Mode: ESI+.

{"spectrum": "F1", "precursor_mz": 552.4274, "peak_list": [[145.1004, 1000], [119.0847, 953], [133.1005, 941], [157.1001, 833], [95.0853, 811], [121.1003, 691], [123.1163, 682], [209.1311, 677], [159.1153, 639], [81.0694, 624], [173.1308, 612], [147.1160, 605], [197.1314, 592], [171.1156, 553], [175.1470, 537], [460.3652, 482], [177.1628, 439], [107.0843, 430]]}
Low-mass fragments fit 173.1308 C13H17+, 171.1156 C13H15+, 159.1153 C12H15+, 157.1001 C12H13+, 147.1160 C11H15+, 145.1004 C11H13+, 133.1005 C10H13+, 123.1163 C9H15+, 121.1003 C9H13+, 119.0847 C9H11+, 107.0843 C8H11+, 95.0853 C7H11+, 81.0694 C6H9+. Eluted at 12.1 min.

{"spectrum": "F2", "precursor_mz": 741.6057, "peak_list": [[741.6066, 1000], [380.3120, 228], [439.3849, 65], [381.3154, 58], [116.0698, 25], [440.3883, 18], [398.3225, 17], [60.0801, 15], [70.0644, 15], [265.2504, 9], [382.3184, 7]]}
Low-mass fragments fit 116.0698 C5H10NO2+, 70.0644 C4H8N+, 60.0801 C3H10N+. Eluted at 10.4 min.

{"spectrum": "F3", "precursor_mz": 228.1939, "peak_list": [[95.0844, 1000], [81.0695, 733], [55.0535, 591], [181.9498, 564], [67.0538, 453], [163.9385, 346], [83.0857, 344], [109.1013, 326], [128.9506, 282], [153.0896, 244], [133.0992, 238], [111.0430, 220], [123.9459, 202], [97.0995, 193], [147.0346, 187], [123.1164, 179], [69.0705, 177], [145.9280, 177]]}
Composition C13H26NO2+; not identified further. Much of the strong signal is not assigned to this ion. Eluted at 7.7 min.

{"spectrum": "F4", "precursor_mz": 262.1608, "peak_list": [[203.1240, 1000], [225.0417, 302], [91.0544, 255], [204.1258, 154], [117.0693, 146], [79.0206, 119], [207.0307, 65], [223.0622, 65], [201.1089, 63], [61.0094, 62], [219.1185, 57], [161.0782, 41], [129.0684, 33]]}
Low-mass fragments fit 117.0693 C9H9+, 91.0544 C7H7+. Eluted at 7.5 min.

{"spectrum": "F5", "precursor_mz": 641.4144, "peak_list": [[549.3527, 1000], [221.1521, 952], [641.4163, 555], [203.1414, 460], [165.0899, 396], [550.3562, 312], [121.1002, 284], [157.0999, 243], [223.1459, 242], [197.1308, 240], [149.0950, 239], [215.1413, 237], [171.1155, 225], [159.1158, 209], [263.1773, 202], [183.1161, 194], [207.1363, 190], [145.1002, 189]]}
C42H57O5+; most likely C42H56O5 as [M+H]+. No structure assigned. This scan alone may not settle the call. (p = 0.72). Eluted at 8.7 min.
Possible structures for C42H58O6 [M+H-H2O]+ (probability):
- Fucoxanthin, CC(=O)OC1CC(C)(C)C(=C=CC(C)=CC=CC(C)=CC=CC=C(C)C=CC=C(C)C(=O)CC23OC2(C)CC(O)CC3(C)C)C(C)(O)C1, p=18%
- none of these, p=82%
Annotated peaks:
- 641.4163 = C42H57O5+ precursor
- 549.3527 = C35H49O5+ (loss of C7H8)
- 263.1773 = C20H23+
- 223.1459 = C17H19+
- 221.1521 = C14H21O2+
- 215.1413 = C15H19O+
- 207.1363 = C13H19O2+
- 203.1414 = C14H19O+
- 197.1308 = C15H17+
- 183.1161 = C14H15+
- 171.1155 = C13H15+
- 165.0899 = C10H13O2+
- 159.1158 = C12H15+
- 157.0999 = C12H13+
- 149.0950 = C10H13O+
- 145.1002 = C11H13+
- 121.1002 = C9H13+

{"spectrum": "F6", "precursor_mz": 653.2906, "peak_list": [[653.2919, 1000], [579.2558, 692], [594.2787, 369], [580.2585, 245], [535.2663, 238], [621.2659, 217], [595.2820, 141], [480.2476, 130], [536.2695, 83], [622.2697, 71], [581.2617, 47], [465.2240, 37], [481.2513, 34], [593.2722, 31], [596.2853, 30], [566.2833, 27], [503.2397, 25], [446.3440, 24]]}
C37H41N4O7+; most likely C37H40N4O7 as [M+H]+. No structure assigned. Eluted at 11.3 min.

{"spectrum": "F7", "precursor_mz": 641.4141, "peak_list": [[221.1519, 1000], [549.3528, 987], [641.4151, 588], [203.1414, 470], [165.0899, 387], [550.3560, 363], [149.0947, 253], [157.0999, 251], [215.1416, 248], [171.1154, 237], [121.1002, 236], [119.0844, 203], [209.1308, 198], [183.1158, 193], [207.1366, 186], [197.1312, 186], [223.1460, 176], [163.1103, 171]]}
C42H57O5+; most likely C42H56O5 as [M+H]+. No structure assigned. This scan alone may not settle the call. (p = 0.72). Eluted at 8.6 min.
Possible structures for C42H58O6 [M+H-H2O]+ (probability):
- Fucoxanthin, CC(=O)OC1CC(C)(C)C(=C=CC(C)=CC=CC(C)=CC=CC=C(C)C=CC=C(C)C(=O)CC23OC2(C)CC(O)CC3(C)C)C(C)(O)C1, p=18%
- none of these, p=82%
Annotated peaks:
- 641.4151 = C42H57O5+ precursor
- 549.3528 = C35H49O5+ (loss of C7H8)
- 223.1460 = C17H19+
- 221.1519 = C14H21O2+
- 215.1416 = C15H19O+
- 209.1308 = C16H17+
- 207.1366 = C13H19O2+
- 203.1414 = C14H19O+
- 197.1312 = C15H17+
- 183.1158 = C14H15+
- 171.1154 = C13H15+
- 165.0899 = C10H13O2+
- 163.1103 = C11H15O+
- 157.0999 = C12H13+
- 149.0947 = C10H13O+
- 121.1002 = C9H13+
- 119.0844 = C9H11+

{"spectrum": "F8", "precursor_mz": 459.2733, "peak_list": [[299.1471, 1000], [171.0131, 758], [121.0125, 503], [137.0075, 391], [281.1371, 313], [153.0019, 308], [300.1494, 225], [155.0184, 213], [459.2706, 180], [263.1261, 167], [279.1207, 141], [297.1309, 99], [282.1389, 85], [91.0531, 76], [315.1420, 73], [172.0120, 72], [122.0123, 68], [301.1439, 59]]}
Low-mass fragments fit 91.0531 C7H7+. Eluted at 7.9 min.

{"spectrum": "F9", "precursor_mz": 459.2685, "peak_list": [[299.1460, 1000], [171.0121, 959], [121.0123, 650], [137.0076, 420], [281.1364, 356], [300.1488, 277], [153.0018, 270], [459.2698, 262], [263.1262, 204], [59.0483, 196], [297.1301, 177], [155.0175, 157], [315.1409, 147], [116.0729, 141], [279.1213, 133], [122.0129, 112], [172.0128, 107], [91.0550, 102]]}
Low-mass fragments fit 59.0483 C3H7O+. Eluted at 7.8 min.

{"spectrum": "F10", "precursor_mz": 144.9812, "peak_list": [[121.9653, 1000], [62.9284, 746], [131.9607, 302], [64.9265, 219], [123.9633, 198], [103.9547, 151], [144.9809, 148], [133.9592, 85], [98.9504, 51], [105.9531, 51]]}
Reads as inorganic or metal-containing ion. (p = 0.80). Eluted at 12.1 min.

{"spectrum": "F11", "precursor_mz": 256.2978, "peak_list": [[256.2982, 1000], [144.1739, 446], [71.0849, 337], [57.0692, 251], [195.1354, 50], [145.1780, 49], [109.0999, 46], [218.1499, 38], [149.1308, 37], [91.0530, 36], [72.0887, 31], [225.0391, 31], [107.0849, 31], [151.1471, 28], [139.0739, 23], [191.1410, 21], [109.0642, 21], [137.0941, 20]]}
Best ion formula, uncertain: C17H38N+. (p = 0.80). Eluted at 7.6 min.
Annotated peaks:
- 256.2982 = C17H38N+ precursor
- 144.1739 = C9H22N+
- 71.0849 = C5H11+
- 57.0692 = C4H9+

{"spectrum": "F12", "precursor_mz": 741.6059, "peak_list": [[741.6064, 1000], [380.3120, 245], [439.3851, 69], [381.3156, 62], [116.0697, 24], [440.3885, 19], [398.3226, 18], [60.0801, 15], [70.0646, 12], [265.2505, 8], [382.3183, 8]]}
Low-mass fragments fit 116.0697 C5H10NO2+, 70.0646 C4H8N+, 60.0801 C3H10N+. Eluted at 10.3 min.

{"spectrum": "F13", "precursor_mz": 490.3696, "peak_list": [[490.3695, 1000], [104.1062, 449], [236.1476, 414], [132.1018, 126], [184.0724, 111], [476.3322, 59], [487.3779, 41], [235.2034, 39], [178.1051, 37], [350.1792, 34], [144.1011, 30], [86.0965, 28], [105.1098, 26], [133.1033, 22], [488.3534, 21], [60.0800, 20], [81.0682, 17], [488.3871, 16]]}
[M+H]+ of C26H51NO7; probably LDGCC 16:0, CCCCCCCCCCCCCCCC(=O)OCC(O)COC(OCC[N+](C)(C)C)C(=O)[O-] or a near isomer. (p = 0.76). Eluted at 8.5 min.
Possible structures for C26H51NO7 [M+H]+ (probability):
- LDGCC 16:0, CCCCCCCCCCCCCCCC(=O)OCC(O)COC(OCC[N+](C)(C)C)C(=O)[O-], p=31%
- none of these, p=69%
Annotated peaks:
- 490.3695 = C26H52NO7+ precursor
- 236.1476 = C10H22NO5+
- 235.2034 = C16H27O+
- 184.0724 = C9H12O4+•
- 144.1011 = C7H14NO2+
- 132.1018 = C6H14NO2+
- 104.1062 = C5H14NO+
- 86.0965 = C5H12N+
- 60.0800 = C3H10N+

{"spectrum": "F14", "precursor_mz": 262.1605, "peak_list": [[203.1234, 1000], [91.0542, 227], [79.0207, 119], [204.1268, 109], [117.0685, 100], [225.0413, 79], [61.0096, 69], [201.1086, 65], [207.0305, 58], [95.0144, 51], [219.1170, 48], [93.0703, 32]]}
Low-mass fragments fit 117.0685 C9H9+, 91.0542 C7H7+. Eluted at 7.3 min.

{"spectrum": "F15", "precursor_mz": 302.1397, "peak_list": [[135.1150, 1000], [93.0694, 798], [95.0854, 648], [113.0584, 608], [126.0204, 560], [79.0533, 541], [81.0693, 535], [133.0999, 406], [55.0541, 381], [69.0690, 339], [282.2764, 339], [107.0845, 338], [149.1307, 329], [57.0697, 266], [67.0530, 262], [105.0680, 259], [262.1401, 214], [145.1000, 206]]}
Best ion formula, uncertain: C14H24NO4S+. (p = 0.70). Eluted at 7.9 min.
Annotated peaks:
- 149.1307 = C11H17+
- 145.1000 = C11H13+
- 135.1150 = C10H15+
- 133.0999 = C10H13+
- 126.0204 = C2H8NO3S+
- 113.0584 = C6H9O2+
- 107.0845 = C8H11+
- 95.0854 = C7H11+
- 93.0694 = C7H9+
- 81.0693 = C6H9+
- 79.0533 = C6H7+
- 69.0690 = C5H9+
- 67.0530 = C5H7+
- 57.0697 = C4H9+
- 55.0541 = C4H7+

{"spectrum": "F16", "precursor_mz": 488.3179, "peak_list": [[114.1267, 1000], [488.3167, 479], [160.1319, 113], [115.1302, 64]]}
Ranked ion formulas (unconfirmed): C25H46NO8+ (score 0.72, explains 81%). Low-mass fragments fit 114.1267 C7H16N+. Eluted at 8.0 min.

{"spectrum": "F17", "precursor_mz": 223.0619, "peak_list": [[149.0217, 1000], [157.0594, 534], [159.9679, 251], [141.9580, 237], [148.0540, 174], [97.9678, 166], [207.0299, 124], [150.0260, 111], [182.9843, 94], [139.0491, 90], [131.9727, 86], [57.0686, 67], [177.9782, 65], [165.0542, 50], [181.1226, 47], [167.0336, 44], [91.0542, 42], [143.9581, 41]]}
Low-mass fragments fit 57.0686 C4H9+. Eluted at 7.5 min.

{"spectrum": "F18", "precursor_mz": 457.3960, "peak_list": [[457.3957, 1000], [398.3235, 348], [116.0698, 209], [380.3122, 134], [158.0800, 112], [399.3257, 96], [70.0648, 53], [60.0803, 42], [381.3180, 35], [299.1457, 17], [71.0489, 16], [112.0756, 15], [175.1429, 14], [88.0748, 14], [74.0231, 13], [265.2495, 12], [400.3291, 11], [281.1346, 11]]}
Ranked ion formulas (unconfirmed): C26H53N2O4+ (score 0.81, explains 74%). If right, neutral C26H52N2O4, [M+H]+. Assuming C26H53N2O4+: assigned ions: 398.3235 C23H44NO4+, 380.3122 C23H42NO3+, 175.1429 C8H19N2O2+, 158.0800 C7H12NO3+, 116.0698 C5H10NO2+, 112.0756 C6H10NO+, 71.0489 C4H7O+, 70.0648 C4H8N+, 60.0803 C3H10N+. Precursor loses C3H9N to 398.3235. Eluted at 8.3 min.

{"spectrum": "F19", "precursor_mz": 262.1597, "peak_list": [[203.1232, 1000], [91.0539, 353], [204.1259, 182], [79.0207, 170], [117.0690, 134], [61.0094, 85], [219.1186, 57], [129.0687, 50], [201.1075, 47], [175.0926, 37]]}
Low-mass fragments fit 117.0690 C9H9+, 91.0539 C7H7+. Eluted at 7.8 min.

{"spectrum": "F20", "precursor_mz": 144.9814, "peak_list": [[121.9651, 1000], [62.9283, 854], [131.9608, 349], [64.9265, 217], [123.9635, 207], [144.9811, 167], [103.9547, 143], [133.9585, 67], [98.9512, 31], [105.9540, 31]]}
Reads as inorganic or metal-containing ion. (p = 0.80). Eluted at 12.0 min.

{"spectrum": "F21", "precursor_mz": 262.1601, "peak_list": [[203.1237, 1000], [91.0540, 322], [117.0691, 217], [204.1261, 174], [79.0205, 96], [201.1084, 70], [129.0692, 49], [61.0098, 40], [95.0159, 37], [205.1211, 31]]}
Low-mass fragments fit 117.0691 C9H9+, 91.0540 C7H7+. Eluted at 7.7 min.

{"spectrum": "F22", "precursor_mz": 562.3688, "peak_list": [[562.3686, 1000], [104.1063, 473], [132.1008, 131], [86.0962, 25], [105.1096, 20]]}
[M+H]+ of C32H51NO7; a weak lead is LDGCC 22:6, CCC=CCC=CCC=CCC=CCC=CCC=CCCC(=O)OCC(O)COC(OCC[N+](C)(C)C)C(=O)[O-] or something close to it. Class: Glycerolipids. (p = 0.66). Eluted at 8.5 min.
Possible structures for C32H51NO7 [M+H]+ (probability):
- LDGCC 22:6, CCC=CCC=CCC=CCC=CCC=CCC=CCCC(=O)OCC(O)COC(OCC[N+](C)(C)C)C(=O)[O-], p=66%
- CCC=CCC=CCC=CCC=CCC=CCC=CCCC(=O)OC(CO)COC(OCC[N+](C)(C)C)C(=O)[O-] (in silico), p=3%
- none of these, p=31%
Annotated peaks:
- 562.3686 = C32H52NO7+ precursor
- 132.1008 = C6H14NO2+
- 104.1063 = C5H14NO+
- 86.0962 = C5H12N+

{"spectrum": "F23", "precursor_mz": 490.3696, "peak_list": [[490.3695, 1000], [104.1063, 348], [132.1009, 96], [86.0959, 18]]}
[M+H]+ of C26H51NO7; probably LDGCC 16:0, CCCCCCCCCCCCCCCC(=O)OCC(O)COC(OCC[N+](C)(C)C)C(=O)[O-] or a near isomer. (p = 0.84). Eluted at 8.7 min.
Possible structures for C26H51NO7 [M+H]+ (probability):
- LDGCC 16:0, CCCCCCCCCCCCCCCC(=O)OCC(O)COC(OCC[N+](C)(C)C)C(=O)[O-], p=84%
- none of these, p=16%
Annotated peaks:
- 490.3695 = C26H52NO7+ precursor
- 132.1009 = C6H14NO2+
- 104.1063 = C5H14NO+
- 86.0959 = C5H12N+

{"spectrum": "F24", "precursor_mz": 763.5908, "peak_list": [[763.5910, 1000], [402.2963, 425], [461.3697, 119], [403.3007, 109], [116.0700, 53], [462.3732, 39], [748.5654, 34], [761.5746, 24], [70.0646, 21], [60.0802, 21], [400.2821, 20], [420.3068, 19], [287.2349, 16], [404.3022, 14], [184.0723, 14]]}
Low-mass fragments fit 116.0700 C5H10NO2+, 70.0646 C4H8N+. Eluted at 10.1 min.

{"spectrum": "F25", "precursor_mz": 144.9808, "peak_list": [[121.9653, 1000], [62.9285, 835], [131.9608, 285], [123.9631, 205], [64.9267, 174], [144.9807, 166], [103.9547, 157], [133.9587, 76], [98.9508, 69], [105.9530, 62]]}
Reads as inorganic or metal-containing ion. (p = 0.80). Eluted at 12.1 min.

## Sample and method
Listed for the study as a whole: Taonia atomaria, Dictyota dichotoma, Dictyota spiralis, Padina pavonica
Mass spectrometer: HR-LCMS q-Tof
Sample: material: brown alga thallus
Study: 4 seaweed surface and total metabolome Villefranche CMAPO project
Repository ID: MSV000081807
